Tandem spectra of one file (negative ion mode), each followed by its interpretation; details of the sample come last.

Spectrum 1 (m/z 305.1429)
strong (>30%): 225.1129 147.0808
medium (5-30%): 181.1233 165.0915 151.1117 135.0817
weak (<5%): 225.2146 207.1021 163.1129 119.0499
Reads as multiply charged ion. This ion alone may not settle the call. The spectrum may be mixed. It comes off at 210 s. Collision energy 30.

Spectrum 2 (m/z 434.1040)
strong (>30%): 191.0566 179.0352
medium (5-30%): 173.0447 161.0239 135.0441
Candidate ion formulas, none certain: C19H20N3O7S- (100% of fragment height). Top candidate: [M-H]- of C19H21N3O7S. Assuming C19H20N3O7S-: fragments: 191.0566 C7H11O6-, 179.0352 C9H7O4-, 173.0447 C7H9O5-, 161.0239 C9H5O3-, 135.0441 C8H7O2-. It comes off at 216 s. Collision energy 30.

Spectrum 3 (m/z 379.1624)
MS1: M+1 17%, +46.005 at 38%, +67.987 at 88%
strong (>30%): 217.1112 199.0968 [C10H15O4-] 155.1084 [C9H15O2-] 137.0961 [C9H13O-]
medium (5-30%): 101.0247 [C4H5O3-]
C16H27O10-; most likely C16H28O10 as [M-H]-. No structure assigned. A better scan would help confirm this. It comes off at 217 s. Collision energy 30.

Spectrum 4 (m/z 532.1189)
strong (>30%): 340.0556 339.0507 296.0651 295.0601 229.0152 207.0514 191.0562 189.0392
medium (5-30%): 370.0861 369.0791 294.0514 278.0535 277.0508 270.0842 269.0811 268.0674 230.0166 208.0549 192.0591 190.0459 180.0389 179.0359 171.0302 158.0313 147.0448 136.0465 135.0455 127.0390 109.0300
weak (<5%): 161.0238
Best ion formula, uncertain: C25H23O13-. What was isolated is the M+1 isotope of that ion. It comes off at 217 s. Collision energy 30.

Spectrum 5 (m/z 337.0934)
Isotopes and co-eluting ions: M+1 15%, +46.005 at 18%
strong (>30%): 191.0554 [C7H11O6-]
medium (5-30%): 173.0453 [C7H9O5-] 163.0395 [C9H7O3-] 127.0391 [C6H7O3-] 119.0496 [C8H7O-]
[M-H]- of C16H18O8; best candidate, uncertain: O=C(C=Cc1ccc(O)cc1)OC1CC(O)(C(=O)O)CC(O)C1O. Likely class: Organooxygen compounds. It comes off at 215 s. Collision energy 30.
Structure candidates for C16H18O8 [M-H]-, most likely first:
- O=C(C=Cc1ccc(O)cc1)OC1CC(O)(C(=O)O)CC(O)C1O 0.58
- O=C(C=Cc1ccc(O)cc1)OC1(C(=O)O)CC(O)C(O)C(O)C1 0.08
- 4-P-Coumaroylquinic acid, O=C(C=Cc1ccc(O)cc1)OC1C(O)CC(O)(C(=O)O)CC1O 0.03
- other 0.31

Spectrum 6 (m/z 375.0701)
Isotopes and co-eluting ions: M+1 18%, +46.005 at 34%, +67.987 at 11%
strong (>30%): 201.0163 [C9H6NaO4-] 179.0347 [C9H7O4- caffeate] 161.0253 157.0274 [C8H6NaO2-] 135.0452 [C8H7O2- from *C=Cc1ccc(O)c(O)c1] 133.0292 [C8H5O2- from *C=Cc1ccc(O)c(O)c1]
medium (5-30%): 134.0385
[M+Na-2H]- of C16H18O9, probably Chlorogenic Acid, O=C(C=Cc1ccc(O)c(O)c1)OC1CC(O)(C(=O)O)CC(O)C1O. Likely class: Cinnamic acids and derivatives. This ion alone may not settle the call. It comes off at 214 s. Collision energy 30.

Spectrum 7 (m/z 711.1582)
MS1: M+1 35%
strong (>30%): 353.0868 [C16H17O9-] 191.0561 [C7H11O6-]
medium (5-30%): 269.0830
weak (<5%): 305.0675
C34H31O17-; most likely C34H32O17 as [M-H]-. No structure assigned. It comes off at 212 s. Collision energy 30.

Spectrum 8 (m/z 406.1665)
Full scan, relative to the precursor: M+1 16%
strong (>30%): 179.0474 167.0849 [C5H15N2O2S-] 146.0460 [C5H8NO4-] 143.0460 [C5H7N2O3-] 128.0344 [C5H6NO3-]
Tentatively CCCCCC(O)SCC(NC(=O)CCC(N)C(=O)O)C(=O)NCC(=O)O or a related isomer (C16H29N3O7S, [M-H]-). Likely class: Carboxylic acids and derivatives. It comes off at 213 s. Collision energy 30.

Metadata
Organism: Ipomoea batatas
Instrument: Shimadzu LCMS-9030
Preparation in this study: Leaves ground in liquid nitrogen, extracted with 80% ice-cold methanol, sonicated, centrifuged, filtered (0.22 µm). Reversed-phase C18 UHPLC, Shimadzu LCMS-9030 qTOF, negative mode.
Material: leaves
Extract: 80% methanol
Strain: Blesbok
Method: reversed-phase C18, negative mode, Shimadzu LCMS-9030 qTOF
Sample: chromatography: Reversed phase; Shim pack Velox C18 (100 x 2.1 mm, 2.7 um)
Study: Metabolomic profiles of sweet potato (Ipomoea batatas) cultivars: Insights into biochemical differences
